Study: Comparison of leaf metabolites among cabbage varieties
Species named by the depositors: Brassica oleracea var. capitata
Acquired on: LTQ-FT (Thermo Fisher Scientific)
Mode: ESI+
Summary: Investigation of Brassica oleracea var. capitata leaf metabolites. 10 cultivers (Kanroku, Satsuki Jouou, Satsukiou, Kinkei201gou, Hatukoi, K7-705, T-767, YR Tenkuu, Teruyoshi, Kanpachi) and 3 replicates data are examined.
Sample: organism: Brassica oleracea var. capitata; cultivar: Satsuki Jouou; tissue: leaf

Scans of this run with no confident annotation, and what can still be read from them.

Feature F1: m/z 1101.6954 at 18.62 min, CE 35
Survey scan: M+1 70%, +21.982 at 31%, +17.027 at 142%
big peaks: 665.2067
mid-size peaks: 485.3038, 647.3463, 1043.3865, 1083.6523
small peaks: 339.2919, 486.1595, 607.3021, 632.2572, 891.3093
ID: Tentatively Aureobasidin A, CCC(C)C1NC(=O)C2CCCN2C(=O)C(Cc2ccccc2)N(C)C(=O)C(Cc2ccccc2)NC(=O)C(C(C)C)N(C)C(=O)C(C(C)CC)OC(=O)C(C(C)(C)O)N(C)C(=O)C(CC(C)C)NC(=O)C(C(C)C)N(C)C1=O or a related isomer (C60H92N8O11, [M+H]+). Estimated probability 0.56.
Ranked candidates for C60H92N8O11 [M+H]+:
Aureobasidin A, CCC(C)C1NC(=O)C2CCCN2C(=O)C(Cc2ccccc2)N(C)C(=O)C(Cc2ccccc2)NC(=O)C(C(C)C)N(C)C(=O)C(C(C)CC)OC(=O)C(C(C)(C)O)N(C)C(=O)C(CC(C)C)NC(=O)C(C(C)C)N(C)C1=O: 56%
none of these: 44%

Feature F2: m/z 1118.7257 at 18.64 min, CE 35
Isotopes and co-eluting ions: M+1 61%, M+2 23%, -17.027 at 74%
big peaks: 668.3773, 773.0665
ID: Tentatively Aureobasidin A, CCC(C)C1NC(=O)C2CCCN2C(=O)C(Cc2ccccc2)N(C)C(=O)C(Cc2ccccc2)NC(=O)C(C(C)C)N(C)C(=O)C(C(C)CC)OC(=O)C(C(C)(C)O)N(C)C(=O)C(CC(C)C)NC(=O)C(C(C)C)N(C)C1=O or a related isomer (C60H92N8O11, [M+NH4]+). This ion alone may not settle the call. Estimated probability 0.53.

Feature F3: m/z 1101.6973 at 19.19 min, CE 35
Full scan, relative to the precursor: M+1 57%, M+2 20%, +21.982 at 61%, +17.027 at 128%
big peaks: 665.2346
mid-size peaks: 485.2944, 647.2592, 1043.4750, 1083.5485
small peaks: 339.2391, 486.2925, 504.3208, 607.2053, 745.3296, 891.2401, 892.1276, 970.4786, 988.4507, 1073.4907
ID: Tentatively Aureobasidin A, CCC(C)C1NC(=O)C2CCCN2C(=O)C(Cc2ccccc2)N(C)C(=O)C(Cc2ccccc2)NC(=O)C(C(C)C)N(C)C(=O)C(C(C)CC)OC(=O)C(C(C)(C)O)N(C)C(=O)C(CC(C)C)NC(=O)C(C(C)C)N(C)C1=O or a related isomer (C60H92N8O11, [M+H]+). Estimated probability 0.56.
Fragment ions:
665.2346 C30H33N8O10+
Ranked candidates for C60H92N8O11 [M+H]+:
Aureobasidin A, CCC(C)C1NC(=O)C2CCCN2C(=O)C(Cc2ccccc2)N(C)C(=O)C(Cc2ccccc2)NC(=O)C(C(C)C)N(C)C(=O)C(C(C)CC)OC(=O)C(C(C)(C)O)N(C)C(=O)C(CC(C)C)NC(=O)C(C(C)C)N(C)C1=O: 56%
none of these: 44%

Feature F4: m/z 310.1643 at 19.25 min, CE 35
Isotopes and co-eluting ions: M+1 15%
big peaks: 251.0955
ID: Best ion formula, uncertain: C16H24NO5+. Much of the strong signal is not assigned to this ion.

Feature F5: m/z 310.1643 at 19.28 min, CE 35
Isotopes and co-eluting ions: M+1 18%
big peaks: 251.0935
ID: [M]+ of C16H24NO5; best candidate, uncertain: Sinapine, COc1cc(C=CC(=O)OCC[N+](C)(C)C)cc(OC)c1O. This scan alone may not settle the call. Estimated probability 0.59.
Fragment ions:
251.0935 C13H15O5+
Ranked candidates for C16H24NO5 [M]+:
Sinapine, COc1cc(C=CC(=O)OCC[N+](C)(C)C)cc(OC)c1O: 59%
COc1cc(C=CC(=O)OCC[N+](C)(C)C)c(OC)cc1O: 11%
none of these: 30%

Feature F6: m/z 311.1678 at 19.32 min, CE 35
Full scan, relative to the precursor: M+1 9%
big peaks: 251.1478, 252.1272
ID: Best ion formula, uncertain: C16H24NO5+. What was isolated is the M+1 isotope of that ion.

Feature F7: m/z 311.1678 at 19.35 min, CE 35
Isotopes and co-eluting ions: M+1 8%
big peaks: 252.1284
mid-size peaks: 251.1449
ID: Best ion formula, uncertain: C16H24NO5+. What was isolated is the M+1 isotope of that ion.

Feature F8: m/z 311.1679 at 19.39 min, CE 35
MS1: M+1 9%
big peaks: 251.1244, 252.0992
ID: [M]+ of C16H24NO5; best candidate, uncertain: Sinapine, COc1cc(C=CC(=O)OCC[N+](C)(C)C)cc(OC)c1O. What was isolated is the M+1 isotope of that ion. Estimated probability 0.60.
